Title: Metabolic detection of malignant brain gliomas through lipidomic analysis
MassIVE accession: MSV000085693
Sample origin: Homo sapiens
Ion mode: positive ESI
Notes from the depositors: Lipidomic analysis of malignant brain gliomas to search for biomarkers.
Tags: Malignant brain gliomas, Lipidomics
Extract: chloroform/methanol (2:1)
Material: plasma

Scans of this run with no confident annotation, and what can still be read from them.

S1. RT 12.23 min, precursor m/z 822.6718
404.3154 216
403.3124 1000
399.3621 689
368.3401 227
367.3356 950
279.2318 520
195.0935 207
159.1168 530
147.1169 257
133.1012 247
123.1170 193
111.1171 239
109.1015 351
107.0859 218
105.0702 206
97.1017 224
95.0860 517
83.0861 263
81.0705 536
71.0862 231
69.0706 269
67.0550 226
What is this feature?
Small ions: 159.1168 C12H15+, 147.1169 C11H15+, 133.1012 C10H13+, 123.1170 C9H15+, 111.1171 C8H15+, 109.1015 C8H13+, 107.0859 C8H11+, 105.0702 C8H9+, 97.1017 C7H13+, 95.0860 C7H11+, 83.0861 C6H11+, 81.0705 C6H9+, 71.0862 C5H11+, 69.0706 C5H9+, 67.0550 C5H7+. Formula: undetermined. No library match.

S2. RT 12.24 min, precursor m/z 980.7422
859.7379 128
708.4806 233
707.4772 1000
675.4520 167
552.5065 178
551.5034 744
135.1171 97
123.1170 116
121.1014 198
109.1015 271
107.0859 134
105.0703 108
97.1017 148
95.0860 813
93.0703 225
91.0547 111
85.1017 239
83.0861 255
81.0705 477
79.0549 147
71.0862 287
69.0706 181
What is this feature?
Small ions: 135.1171 C10H15+, 123.1170 C9H15+, 121.1014 C9H13+, 109.1015 C8H13+, 107.0859 C8H11+, 105.0703 C8H9+, 97.1017 C7H13+, 95.0860 C7H11+, 93.0703 C7H9+, 91.0547 C7H7+, 85.1017 C6H13+, 83.0861 C6H11+, 81.0705 C6H9+, 79.0549 C6H7+, 71.0862 C5H11+, 69.0706 C5H9+. Formula: undetermined. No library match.

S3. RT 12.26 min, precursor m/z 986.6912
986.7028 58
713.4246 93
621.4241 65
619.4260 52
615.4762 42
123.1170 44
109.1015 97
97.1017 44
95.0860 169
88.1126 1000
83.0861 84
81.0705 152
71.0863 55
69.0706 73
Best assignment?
Small ions: 109.1015 C8H13+, 95.0860 C7H11+, 88.1126 C5H14N+, 83.0861 C6H11+, 81.0705 C6H9+, 71.0863 C5H11+, 69.0706 C5H9+. Formula: undetermined. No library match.

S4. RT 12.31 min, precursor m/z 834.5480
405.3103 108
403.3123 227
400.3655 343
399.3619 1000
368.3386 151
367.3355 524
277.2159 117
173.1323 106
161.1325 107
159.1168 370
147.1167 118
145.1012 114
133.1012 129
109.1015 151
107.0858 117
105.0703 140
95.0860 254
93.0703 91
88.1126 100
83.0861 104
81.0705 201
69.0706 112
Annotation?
Small ions: 161.1325 C12H17+, 159.1168 C12H15+, 147.1167 C11H15+, 145.1012 C11H13+, 133.1012 C10H13+, 109.1015 C8H13+, 107.0858 C8H11+, 105.0703 C8H9+, 95.0860 C7H11+, 93.0703 C7H9+, 88.1126 C5H14N+, 83.0861 C6H11+, 81.0705 C6H9+, 69.0706 C5H9+. Formula: undetermined. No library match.

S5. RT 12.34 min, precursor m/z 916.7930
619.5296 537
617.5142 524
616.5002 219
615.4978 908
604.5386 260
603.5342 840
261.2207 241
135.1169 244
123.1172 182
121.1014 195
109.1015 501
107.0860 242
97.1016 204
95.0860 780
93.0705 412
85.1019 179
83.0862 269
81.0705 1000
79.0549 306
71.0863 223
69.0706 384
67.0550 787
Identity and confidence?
Best ion formula, uncertain: C57H106NO7+.
Assigned peaks: 67.0550 C5H7+; 69.0706 C5H9+; 71.0863 C5H11+; 79.0549 C6H7+; 81.0705 C6H9+; 83.0862 C6H11+; 85.1019 C6H13+; 93.0705 C7H9+; 95.0860 C7H11+; 97.1016 C7H13+; 107.0860 C8H11+; 109.1015 C8H13+; 121.1014 C9H13+; 123.1172 C9H15+; 135.1169 C10H15+; 261.2207 C18H29O+; 603.5342 C39H71O4+; 615.4978 C39H67O5+; 617.5142 C39H69O5+; 619.5296 C39H71O5+

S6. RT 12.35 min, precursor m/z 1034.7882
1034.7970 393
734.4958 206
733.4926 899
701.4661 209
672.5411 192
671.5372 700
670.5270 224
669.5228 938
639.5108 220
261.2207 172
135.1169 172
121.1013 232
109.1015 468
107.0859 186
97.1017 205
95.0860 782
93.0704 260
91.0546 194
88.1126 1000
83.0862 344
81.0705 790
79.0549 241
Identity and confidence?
Small ions: 135.1169 C10H15+, 121.1013 C9H13+, 109.1015 C8H13+, 107.0859 C8H11+, 97.1017 C7H13+, 95.0860 C7H11+, 93.0704 C7H9+, 91.0546 C7H7+, 88.1126 C5H14N+, 83.0862 C6H11+, 81.0705 C6H9+, 79.0549 C6H7+. Formula: undetermined. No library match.

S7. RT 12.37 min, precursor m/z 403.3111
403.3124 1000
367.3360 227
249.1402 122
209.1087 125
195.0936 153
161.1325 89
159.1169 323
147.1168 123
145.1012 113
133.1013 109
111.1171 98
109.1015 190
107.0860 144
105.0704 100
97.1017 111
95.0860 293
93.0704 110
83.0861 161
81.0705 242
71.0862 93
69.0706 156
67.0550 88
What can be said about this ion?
Precursor loses HCl to 367.3360. Small ions: 161.1325 C12H17+, 159.1169 C12H15+, 147.1168 C11H15+, 145.1012 C11H13+, 133.1013 C10H13+, 111.1171 C8H15+, 109.1015 C8H13+, 107.0860 C8H11+, 105.0704 C8H9+, 97.1017 C7H13+, 95.0860 C7H11+, 93.0704 C7H9+, 83.0861 C6H11+, 81.0705 C6H9+, 71.0862 C5H11+, 69.0706 C5H9+, 67.0550 C5H7+. Ranked ion formulas (unconfirmed): C28H39N2+ (94% of fragment height). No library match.

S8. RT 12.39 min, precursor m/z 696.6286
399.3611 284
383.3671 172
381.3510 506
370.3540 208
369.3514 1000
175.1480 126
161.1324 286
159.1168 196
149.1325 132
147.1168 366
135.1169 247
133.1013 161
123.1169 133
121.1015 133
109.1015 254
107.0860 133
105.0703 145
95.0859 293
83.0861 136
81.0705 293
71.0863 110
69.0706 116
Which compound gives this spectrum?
Ion C46H82NO3+, likely [M+NH4]+ of C46H78O3; structure open. Confidence 0.71.
Assigned peaks: 69.0706 C5H9+; 71.0863 C5H11+; 81.0705 C6H9+; 83.0861 C6H11+; 95.0859 C7H11+; 105.0703 C8H9+; 107.0860 C8H11+; 109.1015 C8H13+; 121.1015 C9H13+; 123.1169 C9H15+; 133.1013 C10H13+; 135.1169 C10H15+; 147.1168 C11H15+; 149.1325 C11H17+; 159.1168 C12H15+; 161.1324 C12H17+; 175.1480 C13H19+; 369.3514 C27H45+; 381.3510 C28H45+; 383.3671 C28H47+; 399.3611 C28H47O+

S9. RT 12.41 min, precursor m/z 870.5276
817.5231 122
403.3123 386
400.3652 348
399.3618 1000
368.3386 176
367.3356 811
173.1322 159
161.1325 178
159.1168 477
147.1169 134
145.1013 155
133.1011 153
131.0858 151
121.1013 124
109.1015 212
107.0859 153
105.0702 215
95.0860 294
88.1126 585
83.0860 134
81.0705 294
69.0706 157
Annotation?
Small ions: 161.1325 C12H17+, 159.1168 C12H15+, 147.1169 C11H15+, 145.1013 C11H13+, 133.1011 C10H13+, 131.0858 C10H11+, 121.1013 C9H13+, 109.1015 C8H13+, 107.0859 C8H11+, 105.0702 C8H9+, 95.0860 C7H11+, 88.1126 C5H14N+, 83.0860 C6H11+, 81.0705 C6H9+, 69.0706 C5H9+. Formula: undetermined. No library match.

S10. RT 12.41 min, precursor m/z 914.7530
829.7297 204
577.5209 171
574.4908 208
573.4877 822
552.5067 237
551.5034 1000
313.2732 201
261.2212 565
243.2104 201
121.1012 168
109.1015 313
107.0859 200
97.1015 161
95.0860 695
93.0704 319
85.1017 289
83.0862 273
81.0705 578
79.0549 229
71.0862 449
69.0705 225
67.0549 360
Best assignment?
Small ions: 121.1012 C9H13+, 109.1015 C8H13+, 107.0859 C8H11+, 97.1015 C7H13+, 95.0860 C7H11+, 93.0704 C7H9+, 85.1017 C6H13+, 83.0862 C6H11+, 81.0705 C6H9+, 79.0549 C6H7+, 71.0862 C5H11+, 69.0705 C5H9+, 67.0549 C5H7+. Formula: undetermined. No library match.

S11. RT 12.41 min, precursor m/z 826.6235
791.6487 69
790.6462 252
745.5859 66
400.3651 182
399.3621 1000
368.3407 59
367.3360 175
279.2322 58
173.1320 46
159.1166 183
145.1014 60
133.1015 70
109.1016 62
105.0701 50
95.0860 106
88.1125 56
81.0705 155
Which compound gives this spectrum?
Small ions: 145.1014 C11H13+, 133.1015 C10H13+, 109.1016 C8H13+, 105.0701 C8H9+, 95.0860 C7H11+, 88.1125 C5H14N+, 81.0705 C6H9+. Formula: undetermined. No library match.

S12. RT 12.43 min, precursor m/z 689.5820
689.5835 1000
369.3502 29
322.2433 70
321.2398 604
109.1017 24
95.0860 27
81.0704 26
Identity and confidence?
Likely the lipid CE 18:1;O (C45H78O3, [M+Na]+). Another ion of the same compound would help confirm this. Confidence 0.83.
Assigned peaks: 81.0704 C6H9+; 95.0860 C7H11+; 109.1017 C8H13+; 321.2398 C18H34NaO3+; 689.5835 C45H78NaO3+ (precursor)

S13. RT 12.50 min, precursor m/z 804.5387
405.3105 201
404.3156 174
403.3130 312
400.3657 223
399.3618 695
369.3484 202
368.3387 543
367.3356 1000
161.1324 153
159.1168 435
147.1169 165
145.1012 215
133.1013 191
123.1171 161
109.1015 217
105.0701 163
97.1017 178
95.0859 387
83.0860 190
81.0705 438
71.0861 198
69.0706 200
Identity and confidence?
Small ions: 161.1324 C12H17+, 159.1168 C12H15+, 147.1169 C11H15+, 145.1012 C11H13+, 133.1013 C10H13+, 123.1171 C9H15+, 109.1015 C8H13+, 105.0701 C8H9+, 97.1017 C7H13+, 95.0859 C7H11+, 83.0860 C6H11+, 81.0705 C6H9+, 71.0861 C5H11+, 69.0706 C5H9+. Formula: undetermined. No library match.

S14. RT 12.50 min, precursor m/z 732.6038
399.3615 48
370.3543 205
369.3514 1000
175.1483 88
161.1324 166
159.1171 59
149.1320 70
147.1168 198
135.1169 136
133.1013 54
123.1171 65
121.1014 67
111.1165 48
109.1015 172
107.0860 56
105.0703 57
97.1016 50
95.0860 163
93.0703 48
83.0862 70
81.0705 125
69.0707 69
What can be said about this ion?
Small ions: 161.1324 C12H17+, 159.1171 C12H15+, 147.1168 C11H15+, 135.1169 C10H15+, 133.1013 C10H13+, 123.1171 C9H15+, 121.1014 C9H13+, 109.1015 C8H13+, 107.0860 C8H11+, 105.0703 C8H9+, 97.1016 C7H13+, 95.0860 C7H11+, 83.0862 C6H11+, 81.0705 C6H9+, 69.0707 C5H9+. Formula: undetermined. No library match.

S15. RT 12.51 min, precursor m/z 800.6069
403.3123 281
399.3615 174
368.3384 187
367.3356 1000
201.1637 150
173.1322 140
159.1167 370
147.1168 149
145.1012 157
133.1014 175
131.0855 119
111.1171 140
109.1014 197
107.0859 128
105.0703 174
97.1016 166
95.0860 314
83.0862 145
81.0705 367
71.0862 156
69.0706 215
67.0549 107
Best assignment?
Small ions: 159.1167 C12H15+, 147.1168 C11H15+, 145.1012 C11H13+, 133.1014 C10H13+, 131.0855 C10H11+, 111.1171 C8H15+, 109.1014 C8H13+, 107.0859 C8H11+, 105.0703 C8H9+, 97.1016 C7H13+, 95.0860 C7H11+, 83.0862 C6H11+, 81.0705 C6H9+, 71.0862 C5H11+, 69.0706 C5H9+, 67.0549 C5H7+. Formula: undetermined. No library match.
